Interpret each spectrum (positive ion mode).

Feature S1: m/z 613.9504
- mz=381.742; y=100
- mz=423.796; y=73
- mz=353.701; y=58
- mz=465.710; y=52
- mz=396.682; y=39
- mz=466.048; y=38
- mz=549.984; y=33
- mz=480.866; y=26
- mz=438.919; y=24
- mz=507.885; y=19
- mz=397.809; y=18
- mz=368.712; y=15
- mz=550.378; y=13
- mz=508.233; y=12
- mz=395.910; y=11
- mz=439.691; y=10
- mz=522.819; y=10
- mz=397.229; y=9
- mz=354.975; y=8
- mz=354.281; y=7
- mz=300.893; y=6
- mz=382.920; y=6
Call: Likely inorganic or metal-containing ion. Confidence 0.65. RT = 39.3 min

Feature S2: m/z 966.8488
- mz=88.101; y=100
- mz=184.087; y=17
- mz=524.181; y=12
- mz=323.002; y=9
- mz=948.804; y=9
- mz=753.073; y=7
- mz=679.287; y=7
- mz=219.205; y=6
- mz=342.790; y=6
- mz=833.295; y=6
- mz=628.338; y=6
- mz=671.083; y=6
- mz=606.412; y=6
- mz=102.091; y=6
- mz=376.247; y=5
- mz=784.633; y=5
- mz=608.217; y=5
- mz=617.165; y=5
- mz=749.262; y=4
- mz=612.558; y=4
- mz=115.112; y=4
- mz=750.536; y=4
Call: Best ion formula, uncertain: C62H112NO6+. Some main peaks are unassigned, so the spectrum may be mixed. RT = 39.4 min

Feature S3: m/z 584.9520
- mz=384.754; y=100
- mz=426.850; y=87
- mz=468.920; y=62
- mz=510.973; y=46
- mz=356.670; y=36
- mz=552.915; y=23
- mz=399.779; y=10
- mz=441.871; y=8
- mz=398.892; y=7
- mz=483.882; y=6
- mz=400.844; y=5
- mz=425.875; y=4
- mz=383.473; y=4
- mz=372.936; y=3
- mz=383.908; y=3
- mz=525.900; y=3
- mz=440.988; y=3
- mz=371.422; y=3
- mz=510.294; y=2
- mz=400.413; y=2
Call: Likely inorganic or metal-containing ion. Confidence 0.65. RT = 39.3 min

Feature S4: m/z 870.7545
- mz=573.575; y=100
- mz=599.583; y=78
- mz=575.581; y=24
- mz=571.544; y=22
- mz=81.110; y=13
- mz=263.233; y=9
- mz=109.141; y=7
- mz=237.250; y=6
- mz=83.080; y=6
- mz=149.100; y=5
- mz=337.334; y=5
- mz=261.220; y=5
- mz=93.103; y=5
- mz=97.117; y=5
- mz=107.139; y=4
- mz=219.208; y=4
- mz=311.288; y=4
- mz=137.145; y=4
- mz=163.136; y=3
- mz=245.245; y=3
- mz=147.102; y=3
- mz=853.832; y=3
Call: Best ion formula, uncertain: C55H100NO6+. RT = 39.3 min

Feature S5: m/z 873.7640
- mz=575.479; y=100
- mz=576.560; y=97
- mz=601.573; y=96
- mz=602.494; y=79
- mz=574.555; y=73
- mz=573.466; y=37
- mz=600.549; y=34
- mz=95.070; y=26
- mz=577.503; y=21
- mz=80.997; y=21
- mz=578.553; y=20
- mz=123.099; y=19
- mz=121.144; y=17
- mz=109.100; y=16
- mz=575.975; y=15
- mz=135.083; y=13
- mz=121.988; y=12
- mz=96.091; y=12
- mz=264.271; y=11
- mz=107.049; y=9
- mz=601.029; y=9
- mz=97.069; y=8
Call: Best ion formula, uncertain: C54H101N2O6+. Another ion of the same compound would help confirm this. RT = 39.3 min

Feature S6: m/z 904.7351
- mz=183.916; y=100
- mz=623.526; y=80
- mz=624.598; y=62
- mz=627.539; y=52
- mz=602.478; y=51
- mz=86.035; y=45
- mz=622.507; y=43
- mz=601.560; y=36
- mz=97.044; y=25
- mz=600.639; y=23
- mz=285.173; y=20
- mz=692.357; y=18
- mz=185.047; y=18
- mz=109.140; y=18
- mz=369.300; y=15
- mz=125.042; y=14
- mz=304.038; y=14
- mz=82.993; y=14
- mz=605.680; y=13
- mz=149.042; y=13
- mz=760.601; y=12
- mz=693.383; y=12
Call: Best ion formula, uncertain: C56H99NNaO6+. Another ion of the same compound would help confirm this. RT = 39.4 min

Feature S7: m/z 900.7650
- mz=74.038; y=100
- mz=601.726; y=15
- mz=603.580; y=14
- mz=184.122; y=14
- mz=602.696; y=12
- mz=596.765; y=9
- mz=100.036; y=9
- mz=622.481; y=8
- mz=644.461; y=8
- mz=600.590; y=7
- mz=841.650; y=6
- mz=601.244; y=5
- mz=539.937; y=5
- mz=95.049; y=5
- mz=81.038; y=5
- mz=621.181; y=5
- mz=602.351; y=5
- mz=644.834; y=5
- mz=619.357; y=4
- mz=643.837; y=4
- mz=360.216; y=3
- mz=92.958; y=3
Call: Best ion formula, uncertain: C56H102NO7+. Another ion of the same compound would help confirm this. RT = 39.3 min

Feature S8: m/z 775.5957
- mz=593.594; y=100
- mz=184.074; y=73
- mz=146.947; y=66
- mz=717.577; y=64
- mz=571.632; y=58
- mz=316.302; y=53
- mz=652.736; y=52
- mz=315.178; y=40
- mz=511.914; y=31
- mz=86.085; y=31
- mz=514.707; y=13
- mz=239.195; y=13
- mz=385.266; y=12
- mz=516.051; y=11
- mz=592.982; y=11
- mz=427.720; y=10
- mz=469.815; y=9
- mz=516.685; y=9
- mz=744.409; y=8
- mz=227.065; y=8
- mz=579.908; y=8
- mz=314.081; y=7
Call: [M+NH4]+ of PC 34:2, C42H80NO8P. RT = 39.3 min

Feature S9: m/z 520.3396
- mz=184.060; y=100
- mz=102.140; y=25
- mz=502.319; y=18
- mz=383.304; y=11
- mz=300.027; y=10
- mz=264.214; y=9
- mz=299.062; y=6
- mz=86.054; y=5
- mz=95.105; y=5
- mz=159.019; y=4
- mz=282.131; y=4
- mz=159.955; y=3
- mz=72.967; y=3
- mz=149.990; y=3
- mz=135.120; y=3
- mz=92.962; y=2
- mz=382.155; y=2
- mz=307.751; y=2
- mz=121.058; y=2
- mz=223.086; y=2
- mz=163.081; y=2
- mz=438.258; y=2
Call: Likely formula C26H50NO7P ([M+H]+, ion C26H51NO7P+). A better scan would help confirm this. Confidence 0.79. RT = 39.3 min

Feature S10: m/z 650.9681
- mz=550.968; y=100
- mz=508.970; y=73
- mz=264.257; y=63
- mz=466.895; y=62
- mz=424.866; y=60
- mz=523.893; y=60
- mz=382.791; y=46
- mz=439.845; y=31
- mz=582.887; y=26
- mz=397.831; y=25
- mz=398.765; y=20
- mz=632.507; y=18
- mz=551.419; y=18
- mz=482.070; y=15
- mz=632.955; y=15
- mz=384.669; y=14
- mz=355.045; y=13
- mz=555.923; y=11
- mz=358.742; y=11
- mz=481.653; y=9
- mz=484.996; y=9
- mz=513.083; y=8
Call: Likely inorganic or metal-containing ion. Confidence 0.65. RT = 39.3 min

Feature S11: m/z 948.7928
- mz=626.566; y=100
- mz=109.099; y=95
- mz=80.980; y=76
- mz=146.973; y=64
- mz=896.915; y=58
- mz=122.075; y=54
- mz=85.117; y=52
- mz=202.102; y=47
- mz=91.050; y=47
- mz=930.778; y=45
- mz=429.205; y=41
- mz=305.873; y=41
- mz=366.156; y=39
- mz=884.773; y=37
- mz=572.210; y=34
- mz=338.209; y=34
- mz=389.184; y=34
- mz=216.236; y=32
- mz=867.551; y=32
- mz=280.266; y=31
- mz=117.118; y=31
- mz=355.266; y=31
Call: Losses from the precursor: H2O to 930.778, CH2O2 + H2O to 884.773. Best ion formula, uncertain: C61H104NO6+. The selected precursor is its M+2 isotope peak. RT = 39.3 min

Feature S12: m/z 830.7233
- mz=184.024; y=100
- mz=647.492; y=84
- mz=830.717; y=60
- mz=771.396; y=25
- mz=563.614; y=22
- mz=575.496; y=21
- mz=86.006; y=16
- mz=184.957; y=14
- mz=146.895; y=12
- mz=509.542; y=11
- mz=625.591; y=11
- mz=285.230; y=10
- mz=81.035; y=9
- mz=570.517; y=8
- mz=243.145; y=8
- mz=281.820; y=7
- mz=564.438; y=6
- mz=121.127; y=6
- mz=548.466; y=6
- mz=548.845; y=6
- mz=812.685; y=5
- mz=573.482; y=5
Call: Best ion formula, uncertain: C52H96NO6+. RT = 39.3 min

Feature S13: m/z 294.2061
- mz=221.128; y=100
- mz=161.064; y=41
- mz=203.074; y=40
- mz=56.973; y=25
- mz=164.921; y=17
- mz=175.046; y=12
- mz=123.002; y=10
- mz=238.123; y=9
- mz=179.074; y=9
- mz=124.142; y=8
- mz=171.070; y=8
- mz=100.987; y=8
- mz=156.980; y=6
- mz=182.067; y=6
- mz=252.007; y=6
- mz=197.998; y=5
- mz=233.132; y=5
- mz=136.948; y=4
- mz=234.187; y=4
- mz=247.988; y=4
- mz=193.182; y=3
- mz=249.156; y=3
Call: Best ion formula, uncertain: C17H28NO3+. A better scan would help confirm this. Some main peaks are unassigned, so the spectrum may be mixed. RT = 39.4 min

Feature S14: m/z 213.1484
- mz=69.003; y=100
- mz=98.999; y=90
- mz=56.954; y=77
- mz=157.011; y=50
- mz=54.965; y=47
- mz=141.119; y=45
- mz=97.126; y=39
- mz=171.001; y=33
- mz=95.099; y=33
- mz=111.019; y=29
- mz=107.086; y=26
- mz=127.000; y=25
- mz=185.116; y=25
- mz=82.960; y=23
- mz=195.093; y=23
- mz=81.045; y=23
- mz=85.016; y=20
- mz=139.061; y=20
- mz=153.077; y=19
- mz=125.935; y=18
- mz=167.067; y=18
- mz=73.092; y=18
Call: Losses from the precursor: C2H4 to 185.116. No confident formula. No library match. RT = 39.4 min

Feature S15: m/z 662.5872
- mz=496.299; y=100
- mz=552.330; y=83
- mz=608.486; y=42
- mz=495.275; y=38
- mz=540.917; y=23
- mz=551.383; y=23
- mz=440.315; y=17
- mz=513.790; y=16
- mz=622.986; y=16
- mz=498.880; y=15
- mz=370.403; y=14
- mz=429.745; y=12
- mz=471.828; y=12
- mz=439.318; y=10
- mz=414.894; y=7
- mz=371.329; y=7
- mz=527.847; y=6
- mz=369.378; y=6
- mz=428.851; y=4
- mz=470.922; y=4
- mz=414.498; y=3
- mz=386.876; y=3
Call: Best ion formula, uncertain: C45H76NO2+. A better scan would help confirm this. Some main peaks are unassigned, so the spectrum may be mixed. RT = 39.3 min

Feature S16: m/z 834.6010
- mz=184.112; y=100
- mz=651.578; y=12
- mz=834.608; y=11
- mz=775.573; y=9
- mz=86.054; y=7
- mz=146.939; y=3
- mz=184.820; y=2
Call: A weak lead: PC 40:6, C48H84NO8P, [M+H]+. A better scan would help confirm this. Confidence 0.69. RT = 39.4 min

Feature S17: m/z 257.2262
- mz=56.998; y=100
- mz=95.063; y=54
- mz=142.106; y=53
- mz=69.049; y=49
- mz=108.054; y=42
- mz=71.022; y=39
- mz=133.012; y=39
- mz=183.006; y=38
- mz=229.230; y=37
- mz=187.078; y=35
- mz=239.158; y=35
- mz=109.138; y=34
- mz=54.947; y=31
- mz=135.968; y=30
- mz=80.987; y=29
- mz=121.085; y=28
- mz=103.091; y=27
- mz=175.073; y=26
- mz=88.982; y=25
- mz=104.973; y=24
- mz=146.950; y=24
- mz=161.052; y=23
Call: Losses from the precursor: CO to 229.230. No confident formula. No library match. RT = 39.4 min

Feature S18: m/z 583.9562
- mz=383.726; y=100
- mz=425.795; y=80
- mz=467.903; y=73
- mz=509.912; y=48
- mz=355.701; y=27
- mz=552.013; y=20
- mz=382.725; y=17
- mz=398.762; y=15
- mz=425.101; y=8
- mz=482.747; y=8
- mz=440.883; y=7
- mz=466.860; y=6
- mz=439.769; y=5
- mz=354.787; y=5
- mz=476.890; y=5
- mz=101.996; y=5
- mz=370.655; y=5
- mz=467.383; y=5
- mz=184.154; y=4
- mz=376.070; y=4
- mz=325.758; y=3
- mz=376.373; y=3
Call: Likely inorganic or metal-containing ion. Confidence 0.65. RT = 39.3 min

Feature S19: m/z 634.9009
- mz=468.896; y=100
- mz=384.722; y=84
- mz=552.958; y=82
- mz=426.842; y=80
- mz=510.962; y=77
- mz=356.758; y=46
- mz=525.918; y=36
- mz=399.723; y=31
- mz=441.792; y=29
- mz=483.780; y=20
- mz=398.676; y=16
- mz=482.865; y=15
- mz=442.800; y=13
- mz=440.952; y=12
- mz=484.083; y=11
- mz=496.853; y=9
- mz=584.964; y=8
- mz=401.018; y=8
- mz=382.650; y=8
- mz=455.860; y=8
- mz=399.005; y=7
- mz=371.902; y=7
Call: Likely inorganic or metal-containing ion. Confidence 0.65. RT = 39.4 min

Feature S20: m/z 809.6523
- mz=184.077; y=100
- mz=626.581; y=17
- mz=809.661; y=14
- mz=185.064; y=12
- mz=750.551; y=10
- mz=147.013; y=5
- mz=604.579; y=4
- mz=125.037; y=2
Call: Best ion formula, uncertain: C47H90N2O6P+. RT = 39.3 min

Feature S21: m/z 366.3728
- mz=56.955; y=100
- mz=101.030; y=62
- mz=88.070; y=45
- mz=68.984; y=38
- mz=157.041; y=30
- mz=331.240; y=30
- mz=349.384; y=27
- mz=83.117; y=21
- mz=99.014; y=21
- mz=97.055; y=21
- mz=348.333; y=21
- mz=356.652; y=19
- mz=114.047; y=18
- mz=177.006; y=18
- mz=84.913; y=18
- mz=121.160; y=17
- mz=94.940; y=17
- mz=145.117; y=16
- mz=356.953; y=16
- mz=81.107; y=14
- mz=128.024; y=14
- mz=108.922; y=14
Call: No confident formula. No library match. RT = 39.3 min

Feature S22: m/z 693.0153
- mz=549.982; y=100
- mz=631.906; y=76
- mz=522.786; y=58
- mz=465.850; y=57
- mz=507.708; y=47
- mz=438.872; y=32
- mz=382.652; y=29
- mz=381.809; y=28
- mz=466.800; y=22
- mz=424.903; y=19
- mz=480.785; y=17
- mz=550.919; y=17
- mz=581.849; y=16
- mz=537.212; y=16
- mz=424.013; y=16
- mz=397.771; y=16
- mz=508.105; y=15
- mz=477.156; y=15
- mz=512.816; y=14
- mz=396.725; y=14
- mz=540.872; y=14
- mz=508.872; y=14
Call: Likely inorganic or metal-containing ion. Confidence 0.65. RT = 39.3 min

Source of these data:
Sample origin: Homo sapiens
Acquired on: Orbitrap Eclipse
Sample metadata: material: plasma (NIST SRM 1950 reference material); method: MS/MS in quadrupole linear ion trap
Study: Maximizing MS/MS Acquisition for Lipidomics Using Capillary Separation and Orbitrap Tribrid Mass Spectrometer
Tags: lipidomics, nanoLC, tribrid instrument
Accession: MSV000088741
